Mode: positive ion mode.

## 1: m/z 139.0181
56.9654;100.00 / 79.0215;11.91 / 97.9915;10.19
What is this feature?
Likely calcium adduct ion: CaC4H7N2O+. A better scan would help confirm this. Confidence 0.91. tR 179 s.

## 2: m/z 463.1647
57.0705;24.98 = C4H9+ / 83.0494;48.07 = C5H7O+ / 89.0600;9.30 = C4H9O2+ / 177.0319;6.38 = C6H10O4P+ / 227.0459;6.78 / 239.0486;6.95 / 264.0494;5.88 / 351.0406;55.62 = C12H17O8P2+ / 407.1026;100.00 = C16H25O8P2+ (loss of C4H8) / 463.1707;7.80 = precursor
Which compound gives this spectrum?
Ion C20H33O8P2+, likely [M+H]+ of C20H32O8P2; structure open. Confidence 0.74. tR 644 s.
Candidates for C20H32O8P2 [M+H]+, with the chance of each: 0.16 COP1(=O)OCC2(CO1)COP(=O)(Oc1ccc(C(C)(C)C)cc1C(C)(C)C)OC2 (in silico); 0.84 something else

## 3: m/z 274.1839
69.0703;8.11 = C5H9+ / 76.0218;10.64 = C2H6NS+ / 81.0702;11.77 = C6H9+ / 83.0857;9.45 = C6H11+ / 87.0266;24.88 = C4H7S+ / 95.0857;27.44 = C7H11+ / 170.1907;46.66 = C11H24N+ / 228.1782;23.00 = C13H26NS+ (loss of CH2O2) / 257.1572;54.79 = C14H25O2S+ (loss of NH3) / 274.1840;100.00 = precursor
Annotation?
[M+H]+ of C14H27NO2S; a weak lead is 2-decyl-1,3-thiazolidine-4-carboxylic acid, CCCCCCCCCCC1NC(C(=O)O)CS1 or something close to it. Likely class: Carboxylic acids and derivatives. Confidence 0.60. tR 572 s.
Candidates for C14H27NO2S [M+H]+, with the chance of each: 0.60 2-decyl-1,3-thiazolidine-4-carboxylic acid, CCCCCCCCCCC1NC(C(=O)O)CS1; 0.40 something else

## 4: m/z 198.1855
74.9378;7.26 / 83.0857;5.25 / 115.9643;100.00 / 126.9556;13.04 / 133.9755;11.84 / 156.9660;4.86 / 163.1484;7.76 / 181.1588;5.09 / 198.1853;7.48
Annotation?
Ion formula probably C12H24NO+. Much of the strong signal is not assigned to this ion. tR 483 s.

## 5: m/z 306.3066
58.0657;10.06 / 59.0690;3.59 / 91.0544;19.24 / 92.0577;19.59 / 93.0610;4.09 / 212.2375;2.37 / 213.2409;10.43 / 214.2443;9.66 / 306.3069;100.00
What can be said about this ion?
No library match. Formula: undetermined. tR 589 s.

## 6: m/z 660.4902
57.0705;26.66 = C4H9+ / 71.0859;35.16 = C5H11+ / 73.0651;7.12 = C4H9O+ / 83.0858;8.76 = C6H11+ / 85.1014;45.09 = C6H13+ / 87.0444;9.59 = C4H7O2+ / 89.0599;100.00 = C4H9O2+ / 117.0911;8.86 = C6H13O2+ / 133.0860;61.38 = C6H13O3+ / 177.1123;13.42 = C8H17O4+
Identity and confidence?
[M+NH4]+ of C32H66O12; a weak lead is CCCCCCCCCCOCCOCCOCCOCCOCCOCCOCCOCCOCCOCCOCCO or something close to it. Likely class: Organooxygen compounds. Confidence 0.61. tR 648 s.
Candidates for C32H66O12 [M+NH4]+, with the chance of each: 0.61 CCCCCCCCCCOCCOCCOCCOCCOCCOCCOCCOCCOCCOCCOCCO; 0.39 something else

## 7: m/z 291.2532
57.0704;47.61 = C4H9+ / 71.0859;51.51 = C5H11+ / 85.1014;51.66 = C6H13+ / 89.0599;100.00 / 107.0702;4.82 = C4H11O3+ / 133.0861;22.03 / 151.0967;48.07 = C6H15O4+ / 249.1853;91.60
What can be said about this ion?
[M+H]+ of C16H34O4; a weak lead is 2-[2-(2-decoxyethoxy)ethoxy]ethanol, CCCCCCCCCCOCCOCCOCCO or something close to it. Likely class: Organooxygen compounds. Confidence 0.64. tR 650 s.
Candidates for C16H34O4 [M+H]+, with the chance of each: 0.64 2-[2-(2-decoxyethoxy)ethoxy]ethanol, CCCCCCCCCCOCCOCCOCCO; 0.36 something else

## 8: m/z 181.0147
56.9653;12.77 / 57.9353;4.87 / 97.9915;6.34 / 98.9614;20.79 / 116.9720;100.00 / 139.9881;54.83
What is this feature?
Reads as inorganic or metal-containing ion. Confidence 0.80. tR 573 s.

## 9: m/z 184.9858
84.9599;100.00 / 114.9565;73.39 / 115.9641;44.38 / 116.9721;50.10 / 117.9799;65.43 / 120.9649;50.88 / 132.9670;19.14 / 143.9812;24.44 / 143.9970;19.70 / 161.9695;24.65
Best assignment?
Reads as inorganic or metal-containing ion. Confidence 0.80. tR 578 s.

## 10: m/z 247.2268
57.0704;93.75 = C4H9+ / 71.0859;100.00 = C5H11+ / 85.1014;99.56 = C6H13+ / 89.0599;39.70 / 107.0703;33.45 = C4H11O3+ / 124.0871;45.29
Identity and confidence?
[M+H]+ of C14H30O3; a weak lead is 2-(2-decoxyethoxy)ethanol, CCCCCCCCCCOCCOCCO or something close to it. Likely class: Organooxygen compounds. Confidence 0.56. tR 648 s.
Candidates for C14H30O3 [M+H]+, with the chance of each: 0.56 2-(2-decoxyethoxy)ethanol, CCCCCCCCCCOCCOCCO; 0.07 2-[2-(8-methylnonoxy)ethoxy]ethanol, CC(C)CCCCCCCOCCOCCO; 0.06 2-[2-(7-methylnonoxy)ethoxy]ethanol, CCC(C)CCCCCCOCCOCCO; 0.31 something else

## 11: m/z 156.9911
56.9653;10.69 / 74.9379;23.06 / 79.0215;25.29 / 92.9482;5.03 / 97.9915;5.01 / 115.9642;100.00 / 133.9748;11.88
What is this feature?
Reads as inorganic or metal-containing ion. Confidence 0.80. tR 566 s.

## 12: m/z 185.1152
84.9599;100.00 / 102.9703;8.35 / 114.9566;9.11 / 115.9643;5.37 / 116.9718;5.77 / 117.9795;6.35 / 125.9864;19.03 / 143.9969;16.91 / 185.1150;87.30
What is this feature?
Reads as inorganic or metal-containing ion. A better scan would help confirm this. Confidence 0.78. tR 298 s.

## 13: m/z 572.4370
57.0704;31.54 = C4H9+ / 71.0859;38.84 = C5H11+ / 73.0651;6.27 = C4H9O+ / 83.0858;9.77 = C6H11+ / 85.1014;43.21 = C6H13+ / 87.0442;6.46 = C4H7O2+ / 89.0598;100.00 = C4H9O2+ / 117.0912;7.17 = C6H13O2+ / 133.0860;59.33 = C6H13O3+ / 177.1123;13.72 = C8H17O4+
Identity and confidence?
[M+NH4]+ of C28H58O10; a weak lead is CCCCCCCCCCOCCOCCOCCOCCOCCOCCOCCOCCOCCO or something close to it. Likely class: Organooxygen compounds. Confidence 0.54. tR 648 s.
Candidates for C28H58O10 [M+NH4]+, with the chance of each: 0.54 CCCCCCCCCCOCCOCCOCCOCCOCCOCCOCCOCCOCCO; 0.04 CC(C)CCCCCCCOCCOCCOCCOCCOCCOCCOCCOCCOCCO; 0.42 something else

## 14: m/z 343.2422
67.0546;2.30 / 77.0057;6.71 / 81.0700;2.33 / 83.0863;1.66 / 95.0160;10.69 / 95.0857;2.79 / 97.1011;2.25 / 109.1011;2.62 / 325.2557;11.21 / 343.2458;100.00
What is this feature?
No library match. Formula: undetermined. tR 629 s.

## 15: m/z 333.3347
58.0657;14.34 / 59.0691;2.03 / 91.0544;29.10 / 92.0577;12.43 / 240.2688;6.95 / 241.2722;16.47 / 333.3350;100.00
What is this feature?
[M]+ of C23H42N; probably Benzyl-dimethyl-tetradecylammonium, CCCCCCCCCCCCCC[N+](C)(C)Cc1ccccc1 or a near isomer. Likely class: Benzene and substituted derivatives. The selected precursor is its M+1 isotope peak. Confidence 0.89. tR 630 s.

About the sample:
Sample origin: Mus musculus
Mass spectrometer: Q Exactive
Preparation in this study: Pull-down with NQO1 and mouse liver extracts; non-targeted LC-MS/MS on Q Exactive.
This injection: material: liver extract
Data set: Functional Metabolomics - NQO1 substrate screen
